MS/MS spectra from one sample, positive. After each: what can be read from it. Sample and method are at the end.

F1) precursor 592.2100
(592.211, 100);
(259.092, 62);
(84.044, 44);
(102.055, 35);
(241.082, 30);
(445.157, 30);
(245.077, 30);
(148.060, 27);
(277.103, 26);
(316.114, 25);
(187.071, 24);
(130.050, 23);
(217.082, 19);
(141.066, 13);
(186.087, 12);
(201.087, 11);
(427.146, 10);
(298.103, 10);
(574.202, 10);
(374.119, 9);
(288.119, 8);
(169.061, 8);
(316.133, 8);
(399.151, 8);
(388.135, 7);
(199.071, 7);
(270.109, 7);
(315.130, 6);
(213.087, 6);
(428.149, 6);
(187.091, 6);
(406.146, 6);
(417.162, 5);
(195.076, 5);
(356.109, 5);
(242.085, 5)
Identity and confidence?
Best ion formula, uncertain: C22H34N5O14+. (p = 0.67). Observed at 29 s.
Peak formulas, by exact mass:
- 84.044 C4H6NO+
- 102.055 C4H8NO2+
- 130.050 C5H8NO3+
- 141.066 C6H9N2O2+
- 148.060 C5H10NO4+
- 169.061 C7H9N2O3+
- 186.087 C7H12N3O3+
- 187.071 C7H11N2O4+
- 195.076 C9H11N2O3+
- 199.071 C8H11N2O4+
- 201.087 C8H13N2O4+
- 213.087 C9H13N2O4+
- 217.082 C8H13N2O5+
- 241.082 C10H13N2O5+
- 245.077 C9H13N2O6+
- 259.092 C10H15N2O6+
- 270.109 C11H16N3O5+
- 277.103 C10H17N2O7+
- 288.119 C11H18N3O6+
- 298.103 C12H16N3O6+
- 315.130 C12H19N4O6+
- 316.114 C12H18N3O7+
- 356.109 C14H18N3O8+
- 374.119 C14H20N3O9+
- 388.135 C15H22N3O9+
- 399.151 C16H23N4O8+
- 406.146 C15H24N3O10+
- 417.162 C16H25N4O9+
- 427.146 C17H23N4O9+
- 445.157 C17H25N4O10+
- 592.211 C22H34N5O14+ precursor
Chance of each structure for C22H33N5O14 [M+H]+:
- NC(CCC(=O)O)C(=O)NC(CCC(=O)O)C(=O)NCC(=O)NC(CCC(=O)O)C(=O)NC(CCC(=O)O)C(=O)O, p=0.23
- CC(NC(=O)C(N)CCC(=O)O)C(=O)NC(CCC(=O)O)C(=O)NC(CCC(=O)O)C(=O)NC(CC(=O)O)C(=O)O, p=0.08
- NC(CCC(=O)O)C(=O)NCC(=O)NC(CCC(=O)O)C(=O)NC(CCC(=O)O)C(=O)NC(CCC(=O)O)C(=O)O (in silico), p=0.08
- not listed, p=0.61

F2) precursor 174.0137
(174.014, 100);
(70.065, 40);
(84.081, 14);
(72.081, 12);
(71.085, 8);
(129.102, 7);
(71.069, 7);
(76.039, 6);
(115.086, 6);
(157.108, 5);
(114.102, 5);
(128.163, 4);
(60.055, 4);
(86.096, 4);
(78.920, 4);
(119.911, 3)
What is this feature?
Unknown. Observed at 37 s.

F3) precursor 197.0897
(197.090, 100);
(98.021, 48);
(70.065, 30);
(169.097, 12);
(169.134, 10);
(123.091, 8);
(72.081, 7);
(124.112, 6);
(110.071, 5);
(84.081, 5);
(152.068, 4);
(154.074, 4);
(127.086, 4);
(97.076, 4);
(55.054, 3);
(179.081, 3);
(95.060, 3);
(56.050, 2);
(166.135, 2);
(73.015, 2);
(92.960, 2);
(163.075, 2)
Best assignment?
[M+Na]+ of C7H14N2O3; a weak lead is Gly-Val, CC(C)C(NC(=O)CN)C(=O)O or something close to it. Likely class: Carboxylic acids and derivatives. This ion alone may not settle the call. (p = 0.52). Observed at 45 s.
Peak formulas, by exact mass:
- 55.054 C4H7+
- 56.050 C3H6N+
- 70.065 C4H8N+
- 72.081 C4H10N+
- 84.081 C5H10N+
- 95.060 C5H7N2+
- 97.076 C5H9N2+
- 98.021 C2H5NNaO2+ (loss of C5H9NO)
- 123.091 C7H11N2+ (loss of H3NaO3)
- 127.086 C6H11N2O+ (loss of CH3NaO2)
- 152.068 C6H11NNaO2+ (loss of CH3NO)
- 197.090 C7H14N2NaO3+ precursor

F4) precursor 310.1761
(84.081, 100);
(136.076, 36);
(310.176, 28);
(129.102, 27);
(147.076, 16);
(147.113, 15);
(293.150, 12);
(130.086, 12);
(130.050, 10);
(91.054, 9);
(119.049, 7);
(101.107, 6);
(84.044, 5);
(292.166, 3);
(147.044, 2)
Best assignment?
[M+H]+ of C15H23N3O4; probably tyrosyllysine, NCCCCC(NC(=O)C(N)Cc1ccc(O)cc1)C(=O)O or a near isomer. Likely class: Carboxylic acids and derivatives. (p = 0.70). Observed at 49 s.
Peak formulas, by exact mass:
- 84.044 C4H6NO+
- 84.081 C5H10N+
- 91.054 C7H7+
- 101.107 C5H13N2+
- 119.049 C8H7O+
- 129.102 C6H13N2O+
- 130.050 C5H8NO3+
- 130.086 C6H12NO2+
- 136.076 C8H10NO+
- 147.076 C5H11N2O3+
- 147.113 C6H15N2O2+
- 293.150 C15H21N2O4+ (loss of NH3)
- 310.176 C15H24N3O4+ precursor
Chance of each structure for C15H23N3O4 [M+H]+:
- tyrosyllysine, NCCCCC(NC(=O)C(N)Cc1ccc(O)cc1)C(=O)O, p=0.70
- not listed, p=0.30

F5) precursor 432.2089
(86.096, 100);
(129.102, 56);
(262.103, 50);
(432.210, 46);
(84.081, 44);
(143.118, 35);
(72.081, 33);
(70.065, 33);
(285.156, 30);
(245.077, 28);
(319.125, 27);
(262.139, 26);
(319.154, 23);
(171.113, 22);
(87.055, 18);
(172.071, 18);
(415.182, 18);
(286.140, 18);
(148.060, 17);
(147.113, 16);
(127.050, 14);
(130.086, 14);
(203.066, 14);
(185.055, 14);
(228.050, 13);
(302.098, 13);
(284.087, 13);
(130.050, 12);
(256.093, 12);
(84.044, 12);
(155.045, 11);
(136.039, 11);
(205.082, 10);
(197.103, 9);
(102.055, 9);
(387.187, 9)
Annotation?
Best ion formula, uncertain: C17H30N5O8+. This spectrum alone may not be enough to confirm it. (p = 0.61). Observed at 59 s.
Peak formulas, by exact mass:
- 70.065 C4H8N+
- 72.081 C4H10N+
- 84.044 C4H6NO+
- 84.081 C5H10N+
- 86.096 C5H12N+
- 87.055 C3H7N2O+
- 102.055 C4H8NO2+
- 127.050 C5H7N2O2+
- 129.102 C6H13N2O+
- 130.050 C5H8NO3+
- 130.086 C6H12NO2+
- 136.039 C7H6NO2+
- 143.118 C7H15N2O+
- 147.113 C6H15N2O2+
- 148.060 C5H10NO4+
- 155.045 C6H7N2O3+
- 171.113 C8H15N2O2+
- 172.071 C6H10N3O3+
- 185.055 C7H9N2O4+
- 197.103 C8H13N4O2+
- 203.066 C7H11N2O5+
- 205.082 C7H13N2O5+
- 228.050 C9H10NO6+
- 245.077 C9H13N2O6+
- 256.093 C10H14N3O5+
- 262.103 C9H16N3O6+
- 262.139 C10H20N3O5+
- 284.087 C11H14N3O6+
- 285.156 C12H21N4O4+
- 286.140 C12H20N3O5+
- 302.098 C11H16N3O7+
- 319.125 C11H19N4O7+
- 387.187 C16H27N4O7+ (loss of CH3NO)
- 415.182 C17H27N4O8+ (loss of NH3)
- 432.210 C17H30N5O8+ precursor

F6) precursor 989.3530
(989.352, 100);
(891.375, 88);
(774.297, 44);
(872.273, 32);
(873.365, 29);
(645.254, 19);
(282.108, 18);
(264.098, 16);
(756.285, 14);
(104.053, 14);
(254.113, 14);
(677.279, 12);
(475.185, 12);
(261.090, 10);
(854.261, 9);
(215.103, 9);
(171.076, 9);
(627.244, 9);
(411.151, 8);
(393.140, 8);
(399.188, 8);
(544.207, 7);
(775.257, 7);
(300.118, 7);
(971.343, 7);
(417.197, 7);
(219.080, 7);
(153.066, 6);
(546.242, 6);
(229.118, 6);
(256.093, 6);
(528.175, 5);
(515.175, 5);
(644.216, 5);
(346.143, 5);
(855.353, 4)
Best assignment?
Losses from the precursor: H3PO4 to 891.375. Small ions: 171.076 C7H11N2O3+, 153.066 C7H9N2O2+. Observed at 88 s.

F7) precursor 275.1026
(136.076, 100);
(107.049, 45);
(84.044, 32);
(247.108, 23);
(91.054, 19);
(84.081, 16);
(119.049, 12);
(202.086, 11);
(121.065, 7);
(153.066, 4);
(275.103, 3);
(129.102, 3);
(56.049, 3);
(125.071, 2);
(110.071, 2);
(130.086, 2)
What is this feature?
Best ion formula, uncertain: C14H15N2O4+. (p = 0.81). Observed at 103 s.
Peak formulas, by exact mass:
- 84.044 C4H6NO+
- 84.081 C5H10N+
- 91.054 C7H7+
- 107.049 C7H7O+
- 119.049 C8H7O+
- 121.065 C8H9O+
- 136.076 C8H10NO+
- 153.066 C7H9N2O2+
- 202.086 C12H12NO2+ (loss of C2H3NO2)
- 247.108 C13H15N2O3+ (loss of CO)
- 275.103 C14H15N2O4+ precursor

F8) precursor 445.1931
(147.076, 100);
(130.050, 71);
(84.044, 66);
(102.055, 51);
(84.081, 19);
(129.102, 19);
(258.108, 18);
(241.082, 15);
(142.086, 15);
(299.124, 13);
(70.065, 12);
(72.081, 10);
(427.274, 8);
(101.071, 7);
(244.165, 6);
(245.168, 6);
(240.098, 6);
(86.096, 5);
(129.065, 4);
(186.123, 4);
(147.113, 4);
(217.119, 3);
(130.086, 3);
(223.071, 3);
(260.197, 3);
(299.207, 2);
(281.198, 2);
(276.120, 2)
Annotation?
Likely magnesium adduct ion: MgC16H36NO9Cl+. (p = 0.55). Observed at 108 s.

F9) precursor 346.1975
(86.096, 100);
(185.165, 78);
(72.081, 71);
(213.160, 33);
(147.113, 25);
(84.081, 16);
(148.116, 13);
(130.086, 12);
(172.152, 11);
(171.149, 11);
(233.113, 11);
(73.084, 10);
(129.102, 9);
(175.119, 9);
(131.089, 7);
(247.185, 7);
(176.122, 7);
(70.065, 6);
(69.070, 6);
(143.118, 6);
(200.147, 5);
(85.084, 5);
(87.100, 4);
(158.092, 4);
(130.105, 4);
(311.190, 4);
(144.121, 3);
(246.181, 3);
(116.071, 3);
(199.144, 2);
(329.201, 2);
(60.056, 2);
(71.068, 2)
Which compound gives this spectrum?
[M+H]+ of C15H27N3O6; a weak lead is Leu-Asp-Val, CC(C)CC(N)C(=O)NC(CC(=O)O)C(=O)NC(C(=O)O)C(C)C or something close to it. Likely class: Polypeptides. (p = 0.50). Observed at 121 s.
Peak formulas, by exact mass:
- 69.070 C5H9+
- 70.065 C4H8N+
- 72.081 C4H10N+
- 84.081 C5H10N+
- 86.096 C5H12N+
- 129.102 C6H13N2O+
- 130.086 C6H12NO2+
- 143.118 C7H15N2O+
- 147.113 C6H15N2O2+
- 158.092 C6H12N3O2+
- 171.149 C9H19N2O+
- 185.165 C10H21N2O+
- 213.160 C11H21N2O2+
- 233.113 C9H17N2O5+

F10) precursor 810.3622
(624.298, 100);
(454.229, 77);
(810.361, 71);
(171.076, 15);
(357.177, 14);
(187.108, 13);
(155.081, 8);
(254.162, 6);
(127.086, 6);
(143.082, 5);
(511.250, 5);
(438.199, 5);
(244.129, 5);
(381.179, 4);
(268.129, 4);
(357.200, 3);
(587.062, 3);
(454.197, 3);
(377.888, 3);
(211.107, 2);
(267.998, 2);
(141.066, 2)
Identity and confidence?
C34H52N9O14+; most likely C34H51N9O14 as [M+H]+. No structure assigned. (p = 0.72). Observed at 130 s.
Peak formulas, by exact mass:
- 127.086 C6H11N2O+
- 143.082 C6H11N2O2+
- 155.081 C7H11N2O2+
- 171.076 C7H11N2O3+
- 187.108 C8H15N2O3+
- 244.129 C10H18N3O4+
- 254.162 C11H20N5O2+
- 357.177 C15H25N4O6+
- 438.199 C20H24N9O3+
- 810.361 C34H52N9O14+ precursor
Chance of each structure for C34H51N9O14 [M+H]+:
- CC(NC(=O)C1CCCN1C(=O)CNC(=O)C1CC(O)CN1C(=O)C1CCCN1C(=O)CNC(=O)C1CC(O)CN1C(=O)C(CCC(=O)O)NC(=O)CN)C(=O)O (in silico), p=0.14
- not listed, p=0.86

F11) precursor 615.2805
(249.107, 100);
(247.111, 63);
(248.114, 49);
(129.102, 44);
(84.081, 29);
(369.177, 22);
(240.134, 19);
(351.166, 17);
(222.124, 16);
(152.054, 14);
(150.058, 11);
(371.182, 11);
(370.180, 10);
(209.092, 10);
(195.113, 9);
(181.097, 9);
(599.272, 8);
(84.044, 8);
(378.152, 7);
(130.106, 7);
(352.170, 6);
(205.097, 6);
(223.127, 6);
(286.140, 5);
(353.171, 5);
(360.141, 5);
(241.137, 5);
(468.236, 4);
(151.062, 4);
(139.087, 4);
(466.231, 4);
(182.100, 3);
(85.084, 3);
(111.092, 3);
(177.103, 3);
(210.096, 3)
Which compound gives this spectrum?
C26H43N6O9S+; most likely C26H42N6O9S as [M+H]+. No structure assigned. Likely class: Polypeptides. (p = 0.90). Observed at 138 s.
Peak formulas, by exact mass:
- 84.044 C4H6NO+
- 84.081 C5H10N+
- 129.102 C6H13N2O+
- 150.058 C5H12NO2S+
- 181.097 C9H13N2O2+
- 195.113 C10H15N2O2+
- 205.097 C11H13N2O2+
- 209.092 C10H13N2O3+
- 222.124 C11H16N3O2+
- 240.134 C11H18N3O3+
- 248.114 C11H14N5O2+
- 286.140 C12H20N3O5+
- 351.166 C16H23N4O5+
- 360.141 C23H22NOS+
- 369.177 C16H25N4O6+
- 371.182 C18H23N6O3+
- 378.152 C23H24NO2S+
Chance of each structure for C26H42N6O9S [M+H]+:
- CSCCC(NC(=O)C1CCCN1C(=O)C(CCC(=O)O)NC(=O)C(CCCCN)NC(=O)C1CCC(=O)N1)C(=O)O (in silico), p=0.20
- not listed, p=0.80

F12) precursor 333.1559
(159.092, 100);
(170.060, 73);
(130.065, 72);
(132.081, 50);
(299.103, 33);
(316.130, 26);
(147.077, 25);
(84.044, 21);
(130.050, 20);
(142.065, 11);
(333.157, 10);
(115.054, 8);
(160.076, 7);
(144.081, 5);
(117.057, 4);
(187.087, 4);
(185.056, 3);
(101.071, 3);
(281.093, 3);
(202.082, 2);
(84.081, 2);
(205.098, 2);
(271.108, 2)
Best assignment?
[M+H]+ of C16H20N4O4; a weak lead is tryptophylglutamine, NC(=O)CCC(NC(=O)C(N)Cc1c[nH]c2ccccc12)C(=O)O or something close to it. (p = 0.64). Observed at 156 s.
Peak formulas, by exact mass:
- 84.044 C4H6NO+
- 115.054 C9H7+
- 130.050 C5H8NO3+
- 130.065 C9H8N+
- 132.081 C9H10N+
- 142.065 C10H8N+
- 144.081 C10H10N+
- 147.077 C5H11N2O3+
- 159.092 C10H11N2+
- 160.076 C10H10NO+
- 170.060 C11H8NO+
- 316.130 C16H18N3O4+ (loss of NH3)
- 333.157 C16H21N4O4+ precursor
Chance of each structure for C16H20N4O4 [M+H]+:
- tryptophylglutamine, NC(=O)CCC(NC(=O)C(N)Cc1c[nH]c2ccccc12)C(=O)O, p=0.64
- not listed, p=0.36

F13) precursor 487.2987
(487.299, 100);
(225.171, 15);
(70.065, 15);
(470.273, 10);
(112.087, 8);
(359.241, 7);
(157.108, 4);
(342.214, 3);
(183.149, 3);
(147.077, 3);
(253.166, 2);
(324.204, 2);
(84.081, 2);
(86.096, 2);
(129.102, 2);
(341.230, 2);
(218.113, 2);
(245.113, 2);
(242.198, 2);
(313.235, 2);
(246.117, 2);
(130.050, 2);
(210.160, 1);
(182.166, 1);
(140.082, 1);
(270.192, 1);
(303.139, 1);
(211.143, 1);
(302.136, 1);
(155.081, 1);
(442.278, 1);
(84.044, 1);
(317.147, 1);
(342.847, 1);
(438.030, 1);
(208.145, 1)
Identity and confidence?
Best ion formula, uncertain: C20H39N8O6+. Likely class: Polypeptides. (p = 0.59). Observed at 169 s.
Peak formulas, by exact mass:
- 70.065 C4H8N+
- 84.044 C4H6NO+
- 84.081 C5H10N+
- 86.096 C5H12N+
- 112.087 C5H10N3+
- 129.102 C6H13N2O+
- 130.050 C5H8NO3+
- 140.082 C6H10N3O+
- 147.077 C5H11N2O3+
- 155.081 C7H11N2O2+
- 157.108 C6H13N4O+
- 182.166 C10H20N3+
- 183.149 C10H19N2O+
- 210.160 C11H20N3O+
- 211.143 C11H19N2O2+
- 218.113 C8H16N3O4+
- 225.171 C11H21N4O+
- 242.198 C11H24N5O+
- 245.113 C10H17N2O5+
- 253.166 C12H21N4O2+
- 270.192 C12H24N5O2+
- 313.235 C14H29N6O2+
- 324.204 C15H26N5O3+
- 341.230 C15H29N6O3+
- 442.278 C19H36N7O5+ (loss of CH3NO)
- 470.273 C20H36N7O6+ (loss of NH3)
- 487.299 C20H39N8O6+ precursor
Chance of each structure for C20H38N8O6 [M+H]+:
- CCC(C)C(N)C(=O)NC(CCCN=C(N)N)C(=O)NC(C)C(=O)NC(CCC(N)=O)C(=O)O, p=0.06
- CCC(C)C(NC(=O)C(N)CCCNC(=N)N)C(=O)NC(CCC(N)=O)C(=O)NC(C)C(=O)O (in silico), p=0.04
- not listed, p=0.90

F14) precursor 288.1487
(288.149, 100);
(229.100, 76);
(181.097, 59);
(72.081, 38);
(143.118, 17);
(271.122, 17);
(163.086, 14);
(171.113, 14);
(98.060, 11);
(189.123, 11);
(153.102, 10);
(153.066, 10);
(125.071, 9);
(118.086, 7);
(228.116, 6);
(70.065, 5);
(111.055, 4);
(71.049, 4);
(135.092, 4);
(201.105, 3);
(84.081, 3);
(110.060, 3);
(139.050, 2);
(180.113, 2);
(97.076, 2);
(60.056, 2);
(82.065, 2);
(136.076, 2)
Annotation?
C11H22N5O2S+; most likely C11H21N5O2S as [M+H]+. No structure assigned. (p = 0.90). Observed at 171 s.
Peak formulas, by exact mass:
- 70.065 C4H8N+
- 71.049 C4H7O+
- 72.081 C4H10N+
- 98.060 C5H8NO+
- 111.055 C5H7N2O+
- 118.086 C5H12NO2+
- 125.071 C6H9N2O+
- 135.092 C8H11N2+
- 143.118 C7H15N2O+
- 153.066 C7H9N2O2+
- 153.102 C8H13N2O+
- 163.086 C9H11N2O+
- 171.113 C8H15N2O2+
- 181.097 C9H13N2O2+
- 201.105 C9H17N2OS+ (loss of C2H5N3O)
- 228.116 C10H18N3OS+ (loss of CH4N2O)
- 229.100 C10H17N2O2S+ (loss of CH5N3)
- 271.122 C11H19N4O2S+ (loss of NH3)
- 288.149 C11H22N5O2S+ precursor
Chance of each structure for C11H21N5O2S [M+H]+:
- CSCCC1NC(=O)C(CCCNC(=N)N)NC1=O (in silico), p=0.22
- not listed, p=0.78

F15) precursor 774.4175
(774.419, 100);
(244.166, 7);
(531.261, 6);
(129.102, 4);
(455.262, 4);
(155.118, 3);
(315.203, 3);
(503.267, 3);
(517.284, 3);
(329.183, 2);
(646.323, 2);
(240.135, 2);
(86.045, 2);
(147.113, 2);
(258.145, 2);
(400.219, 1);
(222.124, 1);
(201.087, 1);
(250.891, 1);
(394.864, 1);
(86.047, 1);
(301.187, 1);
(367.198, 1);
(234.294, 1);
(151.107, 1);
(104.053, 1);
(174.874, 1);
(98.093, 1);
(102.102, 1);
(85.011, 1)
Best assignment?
Small ions: 155.118 C8H15N2O+, 147.113 C6H15N2O2+, 129.102 C6H13N2O+, 102.102 C4H12N3+. Observed at 188 s.

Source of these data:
Source: Bifidobacterium longum
MS platform: Orbitrap Fusion Lumos
Preparation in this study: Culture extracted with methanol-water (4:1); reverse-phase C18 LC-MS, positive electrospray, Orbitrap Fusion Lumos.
Extract: methanol-water (4:1)
Method: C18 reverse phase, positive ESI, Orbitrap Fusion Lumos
Treatment: cholic acid and deoxycholic acid without GR-7
Material: culture
Time: 8 hours
Dataset: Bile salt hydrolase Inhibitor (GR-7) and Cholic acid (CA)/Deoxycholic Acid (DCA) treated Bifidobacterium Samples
